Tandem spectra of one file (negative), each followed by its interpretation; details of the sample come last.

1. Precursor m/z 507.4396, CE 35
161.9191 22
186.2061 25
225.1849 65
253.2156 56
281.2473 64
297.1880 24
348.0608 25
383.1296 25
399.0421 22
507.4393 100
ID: Tentative composition C32H59O4-. It comes off at 5.7 min.

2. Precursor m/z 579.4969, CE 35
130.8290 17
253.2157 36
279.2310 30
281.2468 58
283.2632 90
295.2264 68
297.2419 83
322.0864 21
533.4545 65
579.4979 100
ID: C36H67O5-; most likely C36H68O5 as [M-H]-. No structure assigned. It comes off at 5.8 min.
Peak assignments: 253.2157 = C16H29O2-; 279.2310 = C18H31O2-; 281.2468 = C18H33O2-; 283.2632 = C18H35O2-; 295.2264 = C18H31O3-; 297.2419 = C18H33O3-; 533.4545 = C34H61O4- loss of C2H6O; 579.4979 = C36H67O5- precursor
Possible structures for C36H68O5 [M-H]- (probability): 12-[(Z,12R)-12-hydroxyoctadec-9-enoyl]oxyoctadecanoic acid, CCCCCCC(O)CC=CCCCCCCCC(=O)OC(CCCCCC)CCCCCCCCCCC(=O)O, p=0.24; [(Z,12R)-12-hydroxyoctadec-9-enoyl] 12-hydroxyoctadecanoate, CCCCCCC(O)CC=CCCCCCCCC(=O)OC(=O)CCCCCCCCCCC(O)CCCCCC, p=0.04; other, p=0.72

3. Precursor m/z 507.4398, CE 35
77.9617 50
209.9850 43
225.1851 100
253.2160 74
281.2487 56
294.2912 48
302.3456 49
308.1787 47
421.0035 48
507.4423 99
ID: Tentative composition C32H59O4-. It comes off at 5.8 min.
Peak assignments: 225.1851 = C14H25O2-; 253.2160 = C16H29O2-; 281.2487 = C18H33O2-; 507.4423 = C32H59O4- precursor

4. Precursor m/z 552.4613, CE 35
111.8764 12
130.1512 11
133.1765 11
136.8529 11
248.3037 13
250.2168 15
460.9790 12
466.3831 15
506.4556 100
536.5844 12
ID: Tentative composition C33H62NO5-. It comes off at 5.9 min.
Peak assignments: 250.2168 = C16H28NO-; 506.4556 = C32H60NO3- loss of CH2O2

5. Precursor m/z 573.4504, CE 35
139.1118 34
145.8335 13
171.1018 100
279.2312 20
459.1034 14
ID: Tentative composition C34H62NaO5-. This ion alone may not settle the call. It comes off at 5.7 min.
Peak assignments: 139.1118 = C9H15O-; 171.1018 = C9H15O3-

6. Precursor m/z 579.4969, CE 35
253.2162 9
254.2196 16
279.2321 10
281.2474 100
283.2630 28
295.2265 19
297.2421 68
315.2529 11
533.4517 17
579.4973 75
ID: Tentative composition C36H67O5-. It comes off at 5.7 min.
Peak assignments: 253.2162 = C16H29O2-; 279.2321 = C18H31O2-; 281.2474 = C18H33O2-; 283.2630 = C18H35O2-; 295.2265 = C18H31O3-; 297.2421 = C18H33O3-; 315.2529 = C18H35O4-; 533.4517 = C34H61O4- loss of C2H6O; 579.4973 = C36H67O5- precursor

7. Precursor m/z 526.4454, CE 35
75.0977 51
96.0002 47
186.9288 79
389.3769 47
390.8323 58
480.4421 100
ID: Tentative composition C31H60NO5-. Some main peaks are unassigned, so the spectrum may be mixed. It comes off at 5.6 min.

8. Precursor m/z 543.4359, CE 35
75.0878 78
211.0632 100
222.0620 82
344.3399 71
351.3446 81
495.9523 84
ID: Tentative composition C35H59O4-. This ion alone may not settle the call. Some main peaks are unassigned, so the spectrum may be mixed. It comes off at 5.7 min.

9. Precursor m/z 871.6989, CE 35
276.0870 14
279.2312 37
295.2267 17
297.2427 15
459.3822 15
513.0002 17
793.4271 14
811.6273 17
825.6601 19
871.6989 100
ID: Neutral losses: C2H6O to 825.6601. Formula: undetermined. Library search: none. It comes off at 5.8 min.

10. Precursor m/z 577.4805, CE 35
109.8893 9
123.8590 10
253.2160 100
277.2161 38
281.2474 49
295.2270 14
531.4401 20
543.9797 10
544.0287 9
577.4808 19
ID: C36H65O5-; most likely C36H66O5 as [M-H]-. No structure assigned. The spectrum may be mixed. It comes off at 5.8 min.
Peak assignments: 253.2160 = C16H29O2-; 277.2161 = C18H29O2-; 281.2474 = C18H33O2-; 295.2270 = C18H31O3-; 531.4401 = C34H59O4- loss of C2H6O; 577.4808 = C36H65O5- precursor

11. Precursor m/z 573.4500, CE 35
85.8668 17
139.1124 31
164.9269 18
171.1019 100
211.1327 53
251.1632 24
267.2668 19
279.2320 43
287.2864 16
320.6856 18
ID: Tentative composition C34H62NaO5-. This ion alone may not settle the call. It comes off at 5.6 min.
Peak assignments: 139.1124 = C9H15O-; 171.1019 = C9H15O3-; 267.2668 = C18H35O-

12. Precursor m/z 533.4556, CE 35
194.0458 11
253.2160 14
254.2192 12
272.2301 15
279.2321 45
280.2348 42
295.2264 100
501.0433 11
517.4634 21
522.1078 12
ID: Likely FAHFA 18:2/16:0, CCCCCC=CCC=CCCCCCCCC(=O)OC(CCCCCCCC)CCCCCCC(=O)O or a close isomer (C34H62O4, [M-H]-). Class: Fatty Acyls. It comes off at 5.9 min.
Peak assignments: 253.2160 = C16H29O2-; 279.2321 = C18H31O2-; 295.2264 = C18H31O3-

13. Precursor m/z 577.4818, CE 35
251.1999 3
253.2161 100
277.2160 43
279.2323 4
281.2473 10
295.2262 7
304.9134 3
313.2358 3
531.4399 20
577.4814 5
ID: C36H65O5-; most likely C36H66O5 as [M-H]-. No structure assigned. The spectrum may be mixed. It comes off at 5.7 min.
Peak assignments: 253.2161 = C16H29O2-; 277.2160 = C18H29O2-; 279.2323 = C18H31O2-; 281.2473 = C18H33O2-; 295.2262 = C18H31O3-; 531.4399 = C34H59O4- loss of C2H6O; 577.4814 = C36H65O5- precursor

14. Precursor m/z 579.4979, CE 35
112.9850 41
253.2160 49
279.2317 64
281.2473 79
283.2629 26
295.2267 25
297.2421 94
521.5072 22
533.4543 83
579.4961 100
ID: C36H67O5-; most likely C36H68O5 as [M-H]-. No structure assigned. It comes off at 5.8 min.
Peak assignments: 253.2160 = C16H29O2-; 279.2317 = C18H31O2-; 281.2473 = C18H33O2-; 283.2629 = C18H35O2-; 295.2267 = C18H31O3-; 297.2421 = C18H33O3-; 533.4543 = C34H61O4- loss of C2H6O; 579.4961 = C36H67O5- precursor
Possible structures for C36H68O5 [M-H]- (probability): 12-[(Z,12R)-12-hydroxyoctadec-9-enoyl]oxyoctadecanoic acid, CCCCCCC(O)CC=CCCCCCCCC(=O)OC(CCCCCC)CCCCCCCCCCC(=O)O, p=0.23; [(Z,12R)-12-hydroxyoctadec-9-enoyl] 12-hydroxyoctadecanoate, CCCCCCC(O)CC=CCCCCCCCC(=O)OC(=O)CCCCCCCCCCC(O)CCCCCC, p=0.04; other, p=0.73

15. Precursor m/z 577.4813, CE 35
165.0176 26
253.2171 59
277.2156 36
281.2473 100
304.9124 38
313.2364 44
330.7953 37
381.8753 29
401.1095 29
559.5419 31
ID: Tentative composition C36H65O5-. The spectrum may be mixed. It comes off at 5.9 min.
Peak assignments: 165.0176 = C8H5O4-; 253.2171 = C16H29O2-; 277.2156 = C18H29O2-; 281.2473 = C18H33O2-; 313.2364 = C18H33O4-

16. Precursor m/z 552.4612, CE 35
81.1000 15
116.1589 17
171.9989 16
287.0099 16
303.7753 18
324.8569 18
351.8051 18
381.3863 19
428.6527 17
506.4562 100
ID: Tentative composition C33H62NO5-. Some main peaks are unassigned, so the spectrum may be mixed. It comes off at 5.9 min.

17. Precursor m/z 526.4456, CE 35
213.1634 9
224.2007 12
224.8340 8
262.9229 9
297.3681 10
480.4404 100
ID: Tentative composition C31H60NO5-. It comes off at 5.7 min.
Peak assignments: 213.1634 = C16H21-; 224.2007 = C14H26NO-; 480.4404 = C30H58NO3- loss of CH2O2

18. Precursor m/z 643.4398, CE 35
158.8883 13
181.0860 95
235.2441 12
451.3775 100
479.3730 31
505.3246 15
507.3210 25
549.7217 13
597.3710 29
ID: Tentative composition C35H63O10-. It comes off at 5.9 min.
Peak assignments: 181.0860 = C10H13O3-; 235.2441 = C17H31-; 451.3775 = C28H51O4- loss of C7H12O6; 479.3730 = C29H51O5- loss of C6H12O5

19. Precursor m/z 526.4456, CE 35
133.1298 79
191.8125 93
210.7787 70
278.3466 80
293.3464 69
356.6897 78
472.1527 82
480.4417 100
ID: Tentative composition C31H60NO5-. This scan alone may not settle the call. Some main peaks are unassigned, so the spectrum may be mixed. It comes off at 5.8 min.

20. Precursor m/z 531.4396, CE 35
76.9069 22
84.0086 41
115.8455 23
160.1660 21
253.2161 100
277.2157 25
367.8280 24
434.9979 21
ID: Tentative composition C34H59O4-. Some main peaks are unassigned, so the spectrum may be mixed. It comes off at 5.8 min.

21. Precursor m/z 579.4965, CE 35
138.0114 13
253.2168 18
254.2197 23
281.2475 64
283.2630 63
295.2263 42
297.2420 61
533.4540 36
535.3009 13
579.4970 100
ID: C36H67O5-; most likely C36H68O5 as [M-H]-. No structure assigned. It comes off at 5.7 min.
Peak assignments: 253.2168 = C16H29O2-; 281.2475 = C18H33O2-; 283.2630 = C18H35O2-; 295.2263 = C18H31O3-; 297.2420 = C18H33O3-; 533.4540 = C34H61O4- loss of C2H6O; 579.4970 = C36H67O5- precursor
Possible structures for C36H68O5 [M-H]- (probability): 12-[(Z,12R)-12-hydroxyoctadec-9-enoyl]oxyoctadecanoic acid, CCCCCCC(O)CC=CCCCCCCCC(=O)OC(CCCCCC)CCCCCCCCCCC(=O)O, p=0.24; [(Z,12R)-12-hydroxyoctadec-9-enoyl] 12-hydroxyoctadecanoate, CCCCCCC(O)CC=CCCCCCCCC(=O)OC(=O)CCCCCCCCCCC(O)CCCCCC, p=0.04; other, p=0.72

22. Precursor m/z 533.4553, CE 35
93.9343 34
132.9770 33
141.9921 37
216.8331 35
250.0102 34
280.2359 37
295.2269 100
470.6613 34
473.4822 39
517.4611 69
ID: The ion is C34H61O4-. This scan alone may not settle the call. Some main peaks are unassigned, so the spectrum may be mixed. It comes off at 5.9 min.

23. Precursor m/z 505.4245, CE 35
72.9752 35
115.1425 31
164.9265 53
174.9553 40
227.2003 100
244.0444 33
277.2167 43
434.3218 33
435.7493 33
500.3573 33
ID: Tentative composition C32H57O4-. Some main peaks are unassigned, so the spectrum may be mixed. It comes off at 5.6 min.

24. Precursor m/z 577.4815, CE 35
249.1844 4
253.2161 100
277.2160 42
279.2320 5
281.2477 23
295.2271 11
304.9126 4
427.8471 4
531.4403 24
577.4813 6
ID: C36H65O5-; most likely C36H66O5 as [M-H]-. No structure assigned. The spectrum may be mixed. It comes off at 5.7 min.
Peak assignments: 253.2161 = C16H29O2-; 277.2160 = C18H29O2-; 279.2320 = C18H31O2-; 281.2477 = C18H33O2-; 295.2271 = C18H31O3-; 531.4403 = C34H59O4- loss of C2H6O; 577.4813 = C36H65O5- precursor

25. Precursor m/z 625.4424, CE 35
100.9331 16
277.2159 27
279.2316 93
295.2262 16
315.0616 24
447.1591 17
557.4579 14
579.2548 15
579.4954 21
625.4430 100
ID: Tentative composition C37H62NaO6-. This ion alone may not settle the call. It comes off at 5.8 min.

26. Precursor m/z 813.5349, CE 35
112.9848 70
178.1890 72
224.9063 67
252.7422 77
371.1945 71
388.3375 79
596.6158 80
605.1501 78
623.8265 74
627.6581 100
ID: Tentative composition C41H79N2NaO10P-. This ion alone may not settle the call. Some main peaks are unassigned, so the spectrum may be mixed. It comes off at 5.6 min.

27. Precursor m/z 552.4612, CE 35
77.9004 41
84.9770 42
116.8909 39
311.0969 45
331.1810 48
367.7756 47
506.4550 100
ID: Tentative composition C33H62NO5-. Some main peaks are unassigned, so the spectrum may be mixed. It comes off at 5.8 min.

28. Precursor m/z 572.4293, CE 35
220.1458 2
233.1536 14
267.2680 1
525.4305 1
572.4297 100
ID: Tentative composition C35H58NO5-. It comes off at 5.9 min.
Peak assignments: 233.1536 = C15H21O2-; 267.2680 = C18H35O-; 572.4297 = C35H58NO5- precursor

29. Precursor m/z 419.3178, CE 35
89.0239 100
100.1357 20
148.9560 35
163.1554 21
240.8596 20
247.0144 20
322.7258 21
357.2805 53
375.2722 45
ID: Formula: undetermined. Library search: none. It comes off at 5.7 min.

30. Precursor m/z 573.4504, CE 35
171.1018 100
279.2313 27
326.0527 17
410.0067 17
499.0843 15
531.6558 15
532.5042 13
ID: Tentative composition C34H62NaO5-. This ion alone may not settle the call. It comes off at 5.7 min.
Peak assignments: 171.1018 = C9H15O3-

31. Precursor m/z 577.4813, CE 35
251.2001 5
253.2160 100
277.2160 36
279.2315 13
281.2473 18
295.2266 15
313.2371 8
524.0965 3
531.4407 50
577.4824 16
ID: C36H65O5-; most likely C36H66O5 as [M-H]-. No structure assigned. The spectrum may be mixed. It comes off at 5.6 min.
Peak assignments: 251.2001 = C16H27O2-; 253.2160 = C16H29O2-; 277.2160 = C18H29O2-; 279.2315 = C18H31O2-; 281.2473 = C18H33O2-; 295.2266 = C18H31O3-; 313.2371 = C18H33O4-; 531.4407 = C34H59O4- loss of C2H6O; 577.4824 = C36H65O5- precursor

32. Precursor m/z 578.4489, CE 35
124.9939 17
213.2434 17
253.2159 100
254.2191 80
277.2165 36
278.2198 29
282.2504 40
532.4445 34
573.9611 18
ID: The ion is C35H61O6-. What was isolated is the M+1 isotope of that ion. The spectrum may be mixed. It comes off at 5.8 min.

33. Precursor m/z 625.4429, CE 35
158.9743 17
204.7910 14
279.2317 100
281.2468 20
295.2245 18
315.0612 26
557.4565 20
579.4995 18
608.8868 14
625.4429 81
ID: Tentative composition C37H62NaO6-. This ion alone may not settle the call. It comes off at 5.8 min.

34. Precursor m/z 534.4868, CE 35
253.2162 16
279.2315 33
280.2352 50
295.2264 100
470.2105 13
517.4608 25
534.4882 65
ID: Tentative composition C34H64NO3-. This scan alone may not settle the call. It comes off at 5.9 min.
Peak assignments: 253.2162 = C16H29O2-; 279.2315 = C18H31O2-; 295.2264 = C18H31O3-; 517.4608 = C34H61O3- loss of NH3; 534.4882 = C34H64NO3- precursor

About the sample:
Organism: Homo sapiens
MS platform: Obitrap ID-X Tribrid
Time: 872 days post-mortem
Decomposition stage: Skeletonised
Clinical group: deceased body donor
Material: tibial bone
Method: HILIC, negative ESI, metabolomics
Project: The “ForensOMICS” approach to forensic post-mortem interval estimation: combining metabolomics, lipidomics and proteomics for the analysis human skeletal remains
